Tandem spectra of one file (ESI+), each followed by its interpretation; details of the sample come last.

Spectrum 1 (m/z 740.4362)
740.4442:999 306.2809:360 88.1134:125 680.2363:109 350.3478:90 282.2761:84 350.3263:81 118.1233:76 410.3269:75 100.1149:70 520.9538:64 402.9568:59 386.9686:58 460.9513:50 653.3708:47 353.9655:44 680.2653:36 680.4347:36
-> Low-mass fragments fit 118.1233 C6H16NO+, 88.1134 C5H14N+. Retention time: 276 s.

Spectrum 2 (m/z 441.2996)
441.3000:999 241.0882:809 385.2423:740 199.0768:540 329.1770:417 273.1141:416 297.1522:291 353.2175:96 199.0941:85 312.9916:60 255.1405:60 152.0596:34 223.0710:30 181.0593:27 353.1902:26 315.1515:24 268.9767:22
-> Composition C26H42NaO4+; not identified further. Another ion of the same compound would help confirm this. Retention time: 278 s.

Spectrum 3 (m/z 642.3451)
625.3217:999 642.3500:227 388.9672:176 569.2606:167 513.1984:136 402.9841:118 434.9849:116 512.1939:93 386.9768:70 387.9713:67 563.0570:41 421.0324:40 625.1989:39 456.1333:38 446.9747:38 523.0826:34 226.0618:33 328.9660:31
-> Losses from the precursor: NH3 to 625.3217. Ion formula probably C40H44N5O3+. Estimated probability 0.56. Retention time: 285 s.

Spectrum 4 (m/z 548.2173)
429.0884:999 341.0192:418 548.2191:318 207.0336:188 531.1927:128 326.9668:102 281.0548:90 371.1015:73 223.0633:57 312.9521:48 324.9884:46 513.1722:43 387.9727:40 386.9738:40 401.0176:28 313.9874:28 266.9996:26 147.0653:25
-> Likely siloxane background ion. Estimated probability 0.95. Retention time: 294 s.

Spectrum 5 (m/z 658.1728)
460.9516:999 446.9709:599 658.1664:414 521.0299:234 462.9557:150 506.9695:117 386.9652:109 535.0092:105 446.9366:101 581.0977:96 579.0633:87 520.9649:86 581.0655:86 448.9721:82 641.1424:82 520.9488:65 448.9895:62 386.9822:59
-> No confident match or formula. Retention time: 299 s.

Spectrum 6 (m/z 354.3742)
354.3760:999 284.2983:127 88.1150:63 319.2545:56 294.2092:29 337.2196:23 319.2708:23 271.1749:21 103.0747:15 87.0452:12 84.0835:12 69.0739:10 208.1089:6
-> Ion formula probably C23H48NO+. Retention time: 302 s.

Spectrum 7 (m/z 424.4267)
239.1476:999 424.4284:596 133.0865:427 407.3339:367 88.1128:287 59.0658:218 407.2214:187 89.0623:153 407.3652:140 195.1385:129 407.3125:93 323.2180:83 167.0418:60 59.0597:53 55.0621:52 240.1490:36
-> Low-mass fragments fit 88.1128 C5H14N+, 59.0597 C2H7N2+. Retention time: 308 s.

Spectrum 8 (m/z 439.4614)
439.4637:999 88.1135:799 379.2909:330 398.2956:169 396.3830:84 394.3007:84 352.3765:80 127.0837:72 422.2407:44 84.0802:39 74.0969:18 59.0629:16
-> Composition C28H59N2O+; not identified further. This scan alone may not settle the call. Estimated probability 0.94. Retention time: 308 s.

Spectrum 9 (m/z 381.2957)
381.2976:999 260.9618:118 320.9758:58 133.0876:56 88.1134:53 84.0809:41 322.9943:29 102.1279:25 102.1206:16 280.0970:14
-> Low-mass fragments fit 102.1279 C6H16N+, 88.1134 C5H14N+, 84.0809 C5H10N+. Retention time: 315 s.

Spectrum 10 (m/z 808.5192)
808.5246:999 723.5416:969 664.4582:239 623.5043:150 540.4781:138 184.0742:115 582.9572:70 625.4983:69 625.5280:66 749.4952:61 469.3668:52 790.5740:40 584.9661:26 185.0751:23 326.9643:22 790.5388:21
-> Ion formula probably C44H75NO10P+. This scan alone may not settle the call. Retention time: 322 s.

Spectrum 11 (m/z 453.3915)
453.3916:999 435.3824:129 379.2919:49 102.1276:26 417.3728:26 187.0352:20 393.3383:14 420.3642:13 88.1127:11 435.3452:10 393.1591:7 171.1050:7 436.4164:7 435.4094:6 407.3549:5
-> Losses from the precursor: H2O to 435.3824, 2 H2O to 417.3728. Low-mass fragments fit 102.1276 C6H16N+, 88.1127 C5H14N+. Retention time: 328 s.

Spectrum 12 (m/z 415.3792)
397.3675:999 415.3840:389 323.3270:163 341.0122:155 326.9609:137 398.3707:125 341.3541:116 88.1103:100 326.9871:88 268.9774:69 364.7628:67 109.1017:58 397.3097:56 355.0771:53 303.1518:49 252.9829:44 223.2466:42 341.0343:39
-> Tentatively the lipid MG 22:0 (C25H50O4, [M+H]+). Estimated probability 0.58. Retention time: 330 s.

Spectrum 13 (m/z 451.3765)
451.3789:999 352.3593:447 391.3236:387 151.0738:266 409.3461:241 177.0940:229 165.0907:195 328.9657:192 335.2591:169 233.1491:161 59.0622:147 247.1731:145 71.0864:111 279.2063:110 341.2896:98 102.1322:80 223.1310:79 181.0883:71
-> Low-mass fragments fit 71.0864 C5H11+. Retention time: 333 s.

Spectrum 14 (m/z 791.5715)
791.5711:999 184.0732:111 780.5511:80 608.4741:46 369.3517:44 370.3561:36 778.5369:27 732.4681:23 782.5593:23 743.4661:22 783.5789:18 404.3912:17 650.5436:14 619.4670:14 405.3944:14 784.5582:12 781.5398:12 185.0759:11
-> Ion formula probably C45H80N2O7P+. Another ion of the same compound would help confirm this. Estimated probability 0.76. Retention time: 357 s.

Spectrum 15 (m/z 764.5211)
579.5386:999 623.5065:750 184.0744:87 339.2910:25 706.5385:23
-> Losses from the precursor: C2H8NO4P to 623.5065. Ion formula probably C43H75NO8P+. This scan alone may not settle the call. Estimated probability 0.83. Retention time: 365 s.

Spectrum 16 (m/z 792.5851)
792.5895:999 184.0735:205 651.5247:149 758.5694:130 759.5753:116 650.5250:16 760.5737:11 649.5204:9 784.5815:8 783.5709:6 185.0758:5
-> Likely the lipid PC O-38:6 (C46H82NO7P, [M+H]+). Estimated probability 0.84. Retention time: 380 s.

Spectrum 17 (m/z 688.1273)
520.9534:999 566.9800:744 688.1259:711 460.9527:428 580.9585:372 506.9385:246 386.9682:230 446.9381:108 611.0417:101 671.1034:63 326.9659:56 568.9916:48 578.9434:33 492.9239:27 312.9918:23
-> Likely inorganic or metal-containing ion. Estimated probability 0.80. Retention time: 385 s.

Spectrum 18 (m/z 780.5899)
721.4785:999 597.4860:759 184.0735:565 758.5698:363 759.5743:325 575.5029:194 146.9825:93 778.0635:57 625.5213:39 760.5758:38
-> Ion formula probably C43H84NNaO7P+. Another ion of the same compound would help confirm this. Retention time: 390 s.

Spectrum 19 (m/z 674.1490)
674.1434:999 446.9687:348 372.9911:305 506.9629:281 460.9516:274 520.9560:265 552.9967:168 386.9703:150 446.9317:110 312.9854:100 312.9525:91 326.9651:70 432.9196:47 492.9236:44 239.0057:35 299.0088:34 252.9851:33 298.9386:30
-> Likely inorganic or metal-containing ion. Estimated probability 0.80. Retention time: 395 s.

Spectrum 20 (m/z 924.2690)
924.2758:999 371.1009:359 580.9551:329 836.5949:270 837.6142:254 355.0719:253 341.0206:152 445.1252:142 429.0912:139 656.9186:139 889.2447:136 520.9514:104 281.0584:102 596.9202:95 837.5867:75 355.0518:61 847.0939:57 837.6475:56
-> Likely siloxane background ion. This scan alone may not settle the call. Estimated probability 0.93. Retention time: 406 s.

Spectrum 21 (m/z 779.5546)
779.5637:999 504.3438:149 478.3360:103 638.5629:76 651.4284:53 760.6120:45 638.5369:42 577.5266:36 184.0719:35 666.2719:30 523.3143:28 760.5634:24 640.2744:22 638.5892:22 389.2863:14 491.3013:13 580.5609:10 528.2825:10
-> Losses from the precursor: C2H8NO4P to 638.5369. Ion formula probably C40H80N2O10P+. Retention time: 411 s.

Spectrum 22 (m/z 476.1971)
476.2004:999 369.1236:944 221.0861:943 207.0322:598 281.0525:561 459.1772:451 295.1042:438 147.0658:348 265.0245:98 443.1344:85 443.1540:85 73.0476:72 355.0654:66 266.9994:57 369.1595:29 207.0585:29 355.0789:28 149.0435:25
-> Likely siloxane background ion. Estimated probability 0.95. Retention time: 415 s.

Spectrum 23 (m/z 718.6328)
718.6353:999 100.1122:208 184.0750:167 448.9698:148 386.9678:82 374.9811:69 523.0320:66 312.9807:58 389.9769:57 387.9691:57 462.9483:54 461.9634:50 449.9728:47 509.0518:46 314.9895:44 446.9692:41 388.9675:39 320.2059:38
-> Low-mass fragments fit 100.1122 C6H14N+. Retention time: 461 s.

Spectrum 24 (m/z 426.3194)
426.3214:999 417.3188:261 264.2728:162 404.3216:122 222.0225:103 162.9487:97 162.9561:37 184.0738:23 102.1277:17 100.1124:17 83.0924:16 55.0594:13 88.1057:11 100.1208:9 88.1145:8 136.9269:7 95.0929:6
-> Low-mass fragments fit 102.1277 C6H16N+, 100.1124 C6H14N+. Retention time: 471 s.

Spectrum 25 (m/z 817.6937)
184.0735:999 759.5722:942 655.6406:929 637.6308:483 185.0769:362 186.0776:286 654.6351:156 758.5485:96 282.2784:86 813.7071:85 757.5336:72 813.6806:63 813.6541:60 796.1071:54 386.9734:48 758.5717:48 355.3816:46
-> Losses from the precursor: C6H10O5 to 655.6406, C6H12O6 to 637.6308. Retention time: 472 s.

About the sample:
Sample: run type: pooled QC
Study: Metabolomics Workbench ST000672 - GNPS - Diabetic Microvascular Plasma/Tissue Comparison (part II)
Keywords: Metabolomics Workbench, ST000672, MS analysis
